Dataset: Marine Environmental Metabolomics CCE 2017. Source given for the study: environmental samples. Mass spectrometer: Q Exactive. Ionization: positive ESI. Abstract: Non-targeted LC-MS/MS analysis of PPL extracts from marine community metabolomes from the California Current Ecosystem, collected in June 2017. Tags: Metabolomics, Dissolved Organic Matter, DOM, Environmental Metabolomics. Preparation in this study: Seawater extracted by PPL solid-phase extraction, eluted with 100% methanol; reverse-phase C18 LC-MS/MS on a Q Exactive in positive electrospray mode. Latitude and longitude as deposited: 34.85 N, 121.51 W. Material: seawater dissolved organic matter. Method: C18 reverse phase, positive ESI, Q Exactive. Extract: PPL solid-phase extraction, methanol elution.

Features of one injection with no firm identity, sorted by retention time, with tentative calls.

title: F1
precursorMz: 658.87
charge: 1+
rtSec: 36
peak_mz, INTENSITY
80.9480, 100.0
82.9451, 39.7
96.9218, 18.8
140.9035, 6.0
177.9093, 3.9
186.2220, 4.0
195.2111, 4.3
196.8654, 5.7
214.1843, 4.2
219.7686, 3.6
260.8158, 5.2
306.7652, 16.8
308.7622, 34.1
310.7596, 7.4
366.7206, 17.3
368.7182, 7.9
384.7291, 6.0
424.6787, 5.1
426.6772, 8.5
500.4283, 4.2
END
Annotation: Reads as inorganic or metal-containing ion. Estimated probability 0.80.

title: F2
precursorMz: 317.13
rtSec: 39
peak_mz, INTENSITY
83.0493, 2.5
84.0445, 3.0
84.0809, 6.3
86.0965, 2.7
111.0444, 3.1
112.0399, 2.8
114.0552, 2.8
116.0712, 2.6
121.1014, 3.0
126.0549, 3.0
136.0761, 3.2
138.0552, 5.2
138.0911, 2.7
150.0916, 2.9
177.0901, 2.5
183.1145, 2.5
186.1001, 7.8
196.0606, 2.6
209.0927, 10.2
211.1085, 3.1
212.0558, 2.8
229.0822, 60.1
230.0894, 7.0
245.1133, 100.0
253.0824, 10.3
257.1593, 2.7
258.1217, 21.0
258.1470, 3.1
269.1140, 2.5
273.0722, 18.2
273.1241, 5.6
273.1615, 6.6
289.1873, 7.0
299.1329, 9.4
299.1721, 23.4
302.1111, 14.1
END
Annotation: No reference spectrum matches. No confident formula. Fragments with one fitting formula: 138.0552 C7H8NO2+, 84.0809 C5H10N+.

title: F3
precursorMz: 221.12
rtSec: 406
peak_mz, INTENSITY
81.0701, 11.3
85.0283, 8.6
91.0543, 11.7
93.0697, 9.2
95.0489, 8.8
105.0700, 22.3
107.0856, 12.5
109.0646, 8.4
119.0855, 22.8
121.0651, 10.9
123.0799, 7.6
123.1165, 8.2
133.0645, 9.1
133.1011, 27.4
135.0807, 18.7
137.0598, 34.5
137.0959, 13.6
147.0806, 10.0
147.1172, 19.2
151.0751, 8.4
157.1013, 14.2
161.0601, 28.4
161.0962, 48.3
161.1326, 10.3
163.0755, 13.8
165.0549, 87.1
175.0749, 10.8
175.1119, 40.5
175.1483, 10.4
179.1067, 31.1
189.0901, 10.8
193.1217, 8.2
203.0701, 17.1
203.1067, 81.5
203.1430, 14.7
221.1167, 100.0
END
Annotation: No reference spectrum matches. No confident formula.

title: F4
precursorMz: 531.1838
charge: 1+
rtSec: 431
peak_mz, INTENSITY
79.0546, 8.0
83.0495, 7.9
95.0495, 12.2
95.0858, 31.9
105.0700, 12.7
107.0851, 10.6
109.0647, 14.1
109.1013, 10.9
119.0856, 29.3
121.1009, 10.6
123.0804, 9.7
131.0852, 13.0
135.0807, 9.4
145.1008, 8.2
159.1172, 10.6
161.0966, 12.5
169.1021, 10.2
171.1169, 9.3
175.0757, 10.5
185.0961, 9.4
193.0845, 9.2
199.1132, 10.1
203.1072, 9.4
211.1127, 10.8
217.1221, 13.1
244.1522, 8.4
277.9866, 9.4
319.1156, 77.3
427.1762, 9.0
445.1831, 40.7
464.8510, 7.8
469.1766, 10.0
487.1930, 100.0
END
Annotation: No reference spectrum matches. No confident formula. Fragments with one fitting formula: 171.1169 C13H15+, 135.0807 C9H11O+, 131.0852 C10H11+, 123.0804 C8H11O+, 121.1009 C9H13+, 119.0856 C9H11+, 109.1013 C8H13+, 109.0647 C7H9O+, 107.0851 C8H11+, 105.0700 C8H9+, 95.0858 C7H11+, 95.0495 C6H7O+, 83.0495 C5H7O+, 79.0546 C6H7+.

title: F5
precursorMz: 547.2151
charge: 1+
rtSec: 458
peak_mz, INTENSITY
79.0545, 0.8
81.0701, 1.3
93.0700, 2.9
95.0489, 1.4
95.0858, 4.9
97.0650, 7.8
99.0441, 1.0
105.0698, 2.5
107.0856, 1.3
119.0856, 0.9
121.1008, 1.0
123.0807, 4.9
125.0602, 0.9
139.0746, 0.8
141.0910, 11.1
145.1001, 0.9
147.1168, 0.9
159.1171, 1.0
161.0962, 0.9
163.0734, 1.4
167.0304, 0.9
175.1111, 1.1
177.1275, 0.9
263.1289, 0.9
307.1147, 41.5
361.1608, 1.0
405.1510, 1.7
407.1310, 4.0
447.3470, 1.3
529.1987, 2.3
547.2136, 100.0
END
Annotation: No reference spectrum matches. No confident formula. Fragments with one fitting formula: 141.0910 C8H13O2+, 123.0807 C8H11O+, 105.0698 C8H9+, 97.0650 C6H9O+, 95.0858 C7H11+, 93.0700 C7H9+.

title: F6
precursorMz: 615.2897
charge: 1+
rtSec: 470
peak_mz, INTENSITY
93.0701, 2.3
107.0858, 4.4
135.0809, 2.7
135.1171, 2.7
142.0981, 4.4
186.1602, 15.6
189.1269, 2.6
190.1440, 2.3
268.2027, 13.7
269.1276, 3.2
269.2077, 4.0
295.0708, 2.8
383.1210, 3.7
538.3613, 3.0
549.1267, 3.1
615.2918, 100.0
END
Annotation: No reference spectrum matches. No confident formula. Fragments with one fitting formula: 142.0981 C6H12N3O+, 135.1171 C10H15+, 135.0809 C9H11O+, 107.0858 C8H11+, 93.0701 C7H9+.

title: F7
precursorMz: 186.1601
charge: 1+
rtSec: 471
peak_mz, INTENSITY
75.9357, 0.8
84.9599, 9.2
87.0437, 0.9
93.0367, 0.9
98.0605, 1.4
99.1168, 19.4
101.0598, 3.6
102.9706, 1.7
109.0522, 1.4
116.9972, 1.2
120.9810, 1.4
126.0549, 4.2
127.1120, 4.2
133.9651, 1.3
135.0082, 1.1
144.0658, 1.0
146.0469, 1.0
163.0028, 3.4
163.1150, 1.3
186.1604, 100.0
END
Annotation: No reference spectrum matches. No confident formula. Fragments with one fitting formula: 127.1120 C8H15O+, 99.1168 C7H15+, 98.0605 C5H8NO+.

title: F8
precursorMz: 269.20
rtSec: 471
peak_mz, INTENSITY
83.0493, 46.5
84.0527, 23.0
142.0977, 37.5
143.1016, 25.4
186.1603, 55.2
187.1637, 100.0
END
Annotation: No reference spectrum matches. No confident formula.

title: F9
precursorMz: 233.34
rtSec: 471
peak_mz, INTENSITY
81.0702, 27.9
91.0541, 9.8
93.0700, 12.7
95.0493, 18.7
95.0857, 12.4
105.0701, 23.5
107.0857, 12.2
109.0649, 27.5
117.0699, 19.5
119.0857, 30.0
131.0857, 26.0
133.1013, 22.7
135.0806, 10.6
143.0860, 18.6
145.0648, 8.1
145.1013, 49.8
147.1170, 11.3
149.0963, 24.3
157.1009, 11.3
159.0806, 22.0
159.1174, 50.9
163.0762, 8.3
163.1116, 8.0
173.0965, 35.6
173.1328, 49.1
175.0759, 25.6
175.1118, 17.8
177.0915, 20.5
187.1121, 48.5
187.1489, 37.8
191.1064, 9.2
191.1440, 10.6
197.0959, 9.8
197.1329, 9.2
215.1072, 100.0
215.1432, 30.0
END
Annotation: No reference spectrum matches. No confident formula.

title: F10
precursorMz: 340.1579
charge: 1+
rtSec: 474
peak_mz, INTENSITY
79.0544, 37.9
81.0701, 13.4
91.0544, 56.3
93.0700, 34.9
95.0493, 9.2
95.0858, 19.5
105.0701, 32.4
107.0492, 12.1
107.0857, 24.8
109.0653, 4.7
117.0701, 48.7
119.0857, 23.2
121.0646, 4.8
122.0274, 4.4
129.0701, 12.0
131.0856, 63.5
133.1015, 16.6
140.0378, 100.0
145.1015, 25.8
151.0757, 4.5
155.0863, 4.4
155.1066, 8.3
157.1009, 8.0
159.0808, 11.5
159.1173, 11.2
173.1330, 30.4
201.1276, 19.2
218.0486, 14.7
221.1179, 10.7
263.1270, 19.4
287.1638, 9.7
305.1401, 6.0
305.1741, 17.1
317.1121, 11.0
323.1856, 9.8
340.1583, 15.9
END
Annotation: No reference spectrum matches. No confident formula. Fragments with one fitting formula: 173.1330 C13H17+, 155.1066 C9H15O2+, 131.0856 C10H11+, 129.0701 C10H9+, 119.0857 C9H11+, 117.0701 C9H9+, 107.0857 C8H11+, 107.0492 C7H7O+, 105.0701 C8H9+, 95.0858 C7H11+, 95.0493 C6H7O+, 93.0700 C7H9+, 91.0544 C7H7+, 81.0701 C6H9+, 79.0544 C6H7+. Possible markers: 91.0544 (benzyl or tropylium).

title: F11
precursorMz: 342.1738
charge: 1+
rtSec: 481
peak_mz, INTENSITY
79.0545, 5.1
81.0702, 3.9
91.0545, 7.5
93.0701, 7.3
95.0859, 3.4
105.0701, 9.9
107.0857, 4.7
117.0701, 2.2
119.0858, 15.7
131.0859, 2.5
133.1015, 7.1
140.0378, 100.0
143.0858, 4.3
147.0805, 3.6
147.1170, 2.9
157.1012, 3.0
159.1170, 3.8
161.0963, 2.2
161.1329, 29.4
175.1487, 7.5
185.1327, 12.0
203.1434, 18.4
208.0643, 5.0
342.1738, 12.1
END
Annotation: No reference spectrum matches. No confident formula. Fragments with one fitting formula: 161.1329 C12H17+, 119.0858 C9H11+, 105.0701 C8H9+, 93.0701 C7H9+, 91.0545 C7H7+, 79.0545 C6H7+.

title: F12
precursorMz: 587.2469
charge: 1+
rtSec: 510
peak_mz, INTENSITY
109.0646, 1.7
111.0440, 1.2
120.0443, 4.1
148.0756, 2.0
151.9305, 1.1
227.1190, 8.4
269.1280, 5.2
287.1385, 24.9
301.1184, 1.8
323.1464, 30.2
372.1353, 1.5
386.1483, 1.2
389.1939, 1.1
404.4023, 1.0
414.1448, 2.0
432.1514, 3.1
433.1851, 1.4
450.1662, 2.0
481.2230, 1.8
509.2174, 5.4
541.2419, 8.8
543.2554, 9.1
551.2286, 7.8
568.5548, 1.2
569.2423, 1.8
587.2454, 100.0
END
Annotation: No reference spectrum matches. No confident formula. Fragments with one fitting formula: 109.0646 C7H9O+.

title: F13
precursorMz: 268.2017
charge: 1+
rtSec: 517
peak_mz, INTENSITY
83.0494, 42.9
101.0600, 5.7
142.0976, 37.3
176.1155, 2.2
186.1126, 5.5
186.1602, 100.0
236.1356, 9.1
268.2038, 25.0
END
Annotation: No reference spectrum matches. No confident formula. Fragments with one fitting formula: 142.0976 C6H12N3O+, 101.0600 C5H9O2+, 83.0494 C5H7O+.

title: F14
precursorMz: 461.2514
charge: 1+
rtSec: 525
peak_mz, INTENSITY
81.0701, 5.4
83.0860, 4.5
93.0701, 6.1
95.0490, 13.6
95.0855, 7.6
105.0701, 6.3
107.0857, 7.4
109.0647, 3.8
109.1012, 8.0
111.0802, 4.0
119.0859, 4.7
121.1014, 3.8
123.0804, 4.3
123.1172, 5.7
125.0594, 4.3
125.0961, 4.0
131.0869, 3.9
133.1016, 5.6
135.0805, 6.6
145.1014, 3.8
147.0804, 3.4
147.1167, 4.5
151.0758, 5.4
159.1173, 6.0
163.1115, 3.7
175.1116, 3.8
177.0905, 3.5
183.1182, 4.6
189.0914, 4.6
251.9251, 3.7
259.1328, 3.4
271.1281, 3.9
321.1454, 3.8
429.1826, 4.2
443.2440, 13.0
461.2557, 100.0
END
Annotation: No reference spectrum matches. No confident formula. Fragments with one fitting formula: 163.1115 C11H15O+, 151.0758 C9H11O2+, 147.1167 C11H15+, 135.0805 C9H11O+, 125.0961 C8H13O+, 125.0594 C7H9O2+, 123.1172 C9H15+, 123.0804 C8H11O+, 121.1014 C9H13+, 119.0859 C9H11+, 111.0802 C7H11O+, 109.1012 C8H13+, 109.0647 C7H9O+, 107.0857 C8H11+, 105.0701 C8H9+, 95.0855 C7H11+, 95.0490 C6H7O+, 93.0701 C7H9+, 83.0860 C6H11+, 81.0701 C6H9+.

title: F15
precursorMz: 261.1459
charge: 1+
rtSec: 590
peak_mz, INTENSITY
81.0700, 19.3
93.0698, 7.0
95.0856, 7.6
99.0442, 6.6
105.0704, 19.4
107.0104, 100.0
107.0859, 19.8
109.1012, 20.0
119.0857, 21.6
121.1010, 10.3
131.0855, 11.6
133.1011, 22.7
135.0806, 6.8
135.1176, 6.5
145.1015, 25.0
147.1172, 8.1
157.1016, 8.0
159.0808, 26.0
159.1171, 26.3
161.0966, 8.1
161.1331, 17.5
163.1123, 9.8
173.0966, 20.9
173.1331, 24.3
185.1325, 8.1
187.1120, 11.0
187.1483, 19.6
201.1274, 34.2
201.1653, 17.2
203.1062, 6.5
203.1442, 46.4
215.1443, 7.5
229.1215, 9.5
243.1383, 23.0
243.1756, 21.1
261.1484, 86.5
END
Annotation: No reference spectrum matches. No confident formula. Fragments with one fitting formula: 163.1123 C11H15O+, 147.1172 C11H15+, 135.0806 C9H11O+, 121.1010 C9H13+, 119.0857 C9H11+, 109.1012 C8H13+, 107.0859 C8H11+, 105.0704 C8H9+, 99.0442 C5H7O2+, 95.0856 C7H11+, 93.0698 C7H9+, 81.0700 C6H9+.

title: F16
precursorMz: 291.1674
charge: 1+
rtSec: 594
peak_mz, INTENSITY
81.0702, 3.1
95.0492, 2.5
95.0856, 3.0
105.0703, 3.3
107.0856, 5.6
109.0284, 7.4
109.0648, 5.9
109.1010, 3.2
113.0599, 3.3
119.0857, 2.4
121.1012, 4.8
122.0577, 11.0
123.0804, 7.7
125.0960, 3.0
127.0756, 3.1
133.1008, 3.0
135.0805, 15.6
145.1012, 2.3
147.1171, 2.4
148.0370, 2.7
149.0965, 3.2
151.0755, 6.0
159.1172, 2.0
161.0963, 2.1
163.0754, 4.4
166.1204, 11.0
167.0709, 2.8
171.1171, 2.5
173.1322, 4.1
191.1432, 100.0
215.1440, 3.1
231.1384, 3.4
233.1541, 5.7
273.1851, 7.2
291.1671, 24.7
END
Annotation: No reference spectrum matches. No confident formula. Fragments with one fitting formula: 151.0755 C9H11O2+, 135.0805 C9H11O+, 123.0804 C8H11O+, 109.0648 C7H9O+, 109.0284 C6H5O2+, 107.0856 C8H11+.

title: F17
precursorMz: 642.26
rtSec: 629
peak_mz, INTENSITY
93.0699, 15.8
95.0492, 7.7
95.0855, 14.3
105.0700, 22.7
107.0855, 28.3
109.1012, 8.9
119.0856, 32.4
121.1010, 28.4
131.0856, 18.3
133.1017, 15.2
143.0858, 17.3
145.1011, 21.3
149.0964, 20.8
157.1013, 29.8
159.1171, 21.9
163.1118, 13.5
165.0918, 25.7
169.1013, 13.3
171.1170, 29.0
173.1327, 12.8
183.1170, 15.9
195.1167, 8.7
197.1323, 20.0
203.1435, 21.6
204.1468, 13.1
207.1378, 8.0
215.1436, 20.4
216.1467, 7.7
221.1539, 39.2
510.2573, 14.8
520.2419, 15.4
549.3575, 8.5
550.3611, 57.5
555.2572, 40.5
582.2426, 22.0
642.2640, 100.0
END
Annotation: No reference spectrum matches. No confident formula. Fragments with one fitting formula: 173.1327 C13H17+, 171.1170 C13H15+, 169.1013 C13H13+, 163.1118 C11H15O+, 149.0964 C10H13O+, 143.0858 C11H11+, 131.0856 C10H11+, 121.1010 C9H13+, 119.0856 C9H11+, 109.1012 C8H13+, 107.0855 C8H11+, 105.0700 C8H9+, 95.0855 C7H11+, 95.0492 C6H7O+, 93.0699 C7H9+.

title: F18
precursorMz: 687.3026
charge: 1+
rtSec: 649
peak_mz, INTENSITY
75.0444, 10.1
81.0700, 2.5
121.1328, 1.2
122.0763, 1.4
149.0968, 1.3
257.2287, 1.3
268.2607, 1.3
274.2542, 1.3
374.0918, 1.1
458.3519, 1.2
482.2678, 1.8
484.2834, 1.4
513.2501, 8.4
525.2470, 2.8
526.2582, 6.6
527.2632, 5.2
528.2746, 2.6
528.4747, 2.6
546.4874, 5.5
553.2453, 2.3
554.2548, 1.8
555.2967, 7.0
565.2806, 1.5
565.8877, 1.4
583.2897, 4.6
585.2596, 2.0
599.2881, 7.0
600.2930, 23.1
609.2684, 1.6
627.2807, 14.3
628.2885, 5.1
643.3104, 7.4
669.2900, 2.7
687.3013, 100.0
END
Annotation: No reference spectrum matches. No confident formula. Fragments with one fitting formula: 81.0700 C6H9+, 75.0444 C3H7O2+.
